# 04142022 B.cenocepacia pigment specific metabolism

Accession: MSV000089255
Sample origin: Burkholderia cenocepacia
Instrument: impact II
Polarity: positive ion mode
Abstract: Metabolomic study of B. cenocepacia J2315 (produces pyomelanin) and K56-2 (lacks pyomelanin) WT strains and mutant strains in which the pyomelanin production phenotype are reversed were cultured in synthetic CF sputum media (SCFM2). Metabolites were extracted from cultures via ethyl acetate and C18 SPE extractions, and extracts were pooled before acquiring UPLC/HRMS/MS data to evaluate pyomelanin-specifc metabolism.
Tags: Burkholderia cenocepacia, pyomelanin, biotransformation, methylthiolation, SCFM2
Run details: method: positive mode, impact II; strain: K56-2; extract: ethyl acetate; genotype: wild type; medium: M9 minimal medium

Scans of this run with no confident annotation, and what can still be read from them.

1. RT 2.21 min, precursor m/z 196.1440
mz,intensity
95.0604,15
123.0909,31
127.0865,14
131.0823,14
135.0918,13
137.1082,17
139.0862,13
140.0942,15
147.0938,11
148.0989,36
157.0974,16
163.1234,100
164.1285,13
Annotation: C10H18N3O+; most likely C10H17N3O as [M+H]+. No structure assigned.

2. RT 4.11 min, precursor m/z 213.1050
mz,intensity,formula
70.0646,6,C4H8N+
86.0960,3,
121.0774,4,
134.0839,13,C8H10N2+•
149.1073,100,C9H13N2+ loss of CH4OS
150.1099,13,
177.1375,4,
195.0939,4,C10H15N2S+ loss of H2O
211.1445,22,
213.1055,4,precursor
Annotation: Ion formula probably C10H17N2OS+.

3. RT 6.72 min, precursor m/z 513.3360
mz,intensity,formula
95.0339,9,C2H7O4+
108.0418,5,C4H7NNaO+
110.0578,3,
122.0572,11,C5H9NNaO+
151.0965,23,C6H15O4+
152.1004,2,
183.0867,11,
195.1100,30,C8H16N2NaO2+
196.1140,3,
238.1650,15,
268.1630,100,C11H23N3NaO3+
269.1664,12,
Annotation: C22H46N6NaO6+; most likely C11H23N3O3 as [2M+Na]+. No structure assigned. Another ion of the same compound would help confirm this.

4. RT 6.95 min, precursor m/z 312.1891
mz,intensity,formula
81.0180,6,CH5O4+
95.0339,9,C2H7O4+
124.0366,59,C4H7NNaO2+
125.0437,9,
138.0527,20,C5H9NNaO2+
152.0689,5,C6H11NNaO2+
166.0840,18,C7H13NNaO2+
178.1212,12,
195.1226,100,
196.1262,11,
227.1129,88,
228.1161,6,
239.1368,69,C10H20N2NaO3+ loss of C3H7NO
240.1391,8,
282.1920,29,
283.1954,6,
312.1892,39,precursor
Annotation: C13H27N3NaO4+; most likely C13H27N3O4 as [M+Na]+. No structure assigned. Another ion of the same compound would help confirm this.

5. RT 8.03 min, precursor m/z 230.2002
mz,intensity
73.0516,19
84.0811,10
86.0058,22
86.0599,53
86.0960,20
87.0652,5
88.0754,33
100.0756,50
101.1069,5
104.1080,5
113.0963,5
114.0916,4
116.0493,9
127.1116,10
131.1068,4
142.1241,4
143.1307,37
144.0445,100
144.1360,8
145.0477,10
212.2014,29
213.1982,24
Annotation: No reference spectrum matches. No formula scored well.

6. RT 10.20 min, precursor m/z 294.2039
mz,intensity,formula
95.0337,5,
108.0418,7,C4H7NNaO+
110.0574,3,C4H9NNaO+
122.0574,4,C5H9NNaO+
179.1283,17,
211.1172,12,
223.1421,18,
234.1813,3,C13H25NNaO+ loss of C2H4O2
266.1976,7,
294.2042,100,precursor
Annotation: C15H29NNaO3+; most likely C15H29NO3 as [M+Na]+. No structure assigned. Likely class: Fatty Acyls. Another ion of the same compound would help confirm this.

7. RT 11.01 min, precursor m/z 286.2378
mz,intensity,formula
86.0607,4,C4H8NO+
86.0966,23,C5H12N+
104.1070,5,C5H14NO+
127.1122,25,C8H15O+
144.1384,23,C8H18NO+
156.1382,6,C9H18NO+
212.2011,100,C13H26NO+ loss of C3H6O2
213.2043,10,
230.2128,17,
Annotation: Ion formula probably C16H32NO3+.

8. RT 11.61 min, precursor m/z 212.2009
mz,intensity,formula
86.0964,100,C5H12N+
87.0996,7,
109.1012,6,C8H13+
127.1117,17,C8H15O+ loss of C5H11N
144.1391,5,
212.2008,20,precursor
Annotation: C13H26NO+; most likely C13H25NO as [M+H]+. No structure assigned.
Ranked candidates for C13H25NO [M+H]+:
N-cyclopentyloctanamide, CCCCCCCC(=O)NC1CCCC1: 0.12
other: 0.88

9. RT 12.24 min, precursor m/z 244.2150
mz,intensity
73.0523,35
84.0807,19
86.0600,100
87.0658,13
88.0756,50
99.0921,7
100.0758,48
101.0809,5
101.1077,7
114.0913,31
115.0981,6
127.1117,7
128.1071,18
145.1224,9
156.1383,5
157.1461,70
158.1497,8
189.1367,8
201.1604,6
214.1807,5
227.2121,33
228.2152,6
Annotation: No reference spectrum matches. No formula scored well. By mass alone: 101.1077 C5H13N2+, 99.0921 C5H11N2+.

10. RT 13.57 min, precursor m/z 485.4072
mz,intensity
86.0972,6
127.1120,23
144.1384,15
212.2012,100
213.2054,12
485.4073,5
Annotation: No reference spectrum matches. Ranked ion formulas (unconfirmed): C31H53N2O2+ (76% of fragment height). By mass alone: 144.1384 C8H18NO+, 127.1120 C8H15O+.

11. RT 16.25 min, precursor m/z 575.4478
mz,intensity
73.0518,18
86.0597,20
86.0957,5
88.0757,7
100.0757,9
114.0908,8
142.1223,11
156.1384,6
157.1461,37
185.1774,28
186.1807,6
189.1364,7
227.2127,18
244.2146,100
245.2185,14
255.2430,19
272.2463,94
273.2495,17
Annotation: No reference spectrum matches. No formula scored well. By mass alone: 156.1384 C9H18NO+, 100.0757 C5H10NO+, 88.0757 C4H10NO+, 86.0597 C4H8NO+.

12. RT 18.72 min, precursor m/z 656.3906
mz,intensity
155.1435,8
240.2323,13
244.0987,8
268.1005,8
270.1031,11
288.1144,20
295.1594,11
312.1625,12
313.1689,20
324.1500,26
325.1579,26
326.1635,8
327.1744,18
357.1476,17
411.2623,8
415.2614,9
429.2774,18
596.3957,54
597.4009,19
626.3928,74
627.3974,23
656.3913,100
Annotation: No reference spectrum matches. No formula scored well. By mass alone: 155.1435 C10H19O+.

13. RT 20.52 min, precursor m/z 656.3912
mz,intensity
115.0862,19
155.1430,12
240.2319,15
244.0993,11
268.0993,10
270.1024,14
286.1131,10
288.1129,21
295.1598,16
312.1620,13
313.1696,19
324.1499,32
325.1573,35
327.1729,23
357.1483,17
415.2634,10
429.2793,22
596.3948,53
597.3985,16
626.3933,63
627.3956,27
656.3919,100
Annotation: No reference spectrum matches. No formula scored well. By mass alone: 155.1430 C10H19O+, 115.0862 C5H11N2O+.

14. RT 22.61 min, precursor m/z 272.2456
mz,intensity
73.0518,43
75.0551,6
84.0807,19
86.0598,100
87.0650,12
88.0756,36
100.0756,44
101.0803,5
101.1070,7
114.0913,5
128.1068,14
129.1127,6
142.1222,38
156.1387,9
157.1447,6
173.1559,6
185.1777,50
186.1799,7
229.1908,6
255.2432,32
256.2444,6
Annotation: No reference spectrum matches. No formula scored well. By mass alone: 101.1070 C5H13N2+, 75.0551 C2H7N2O+.
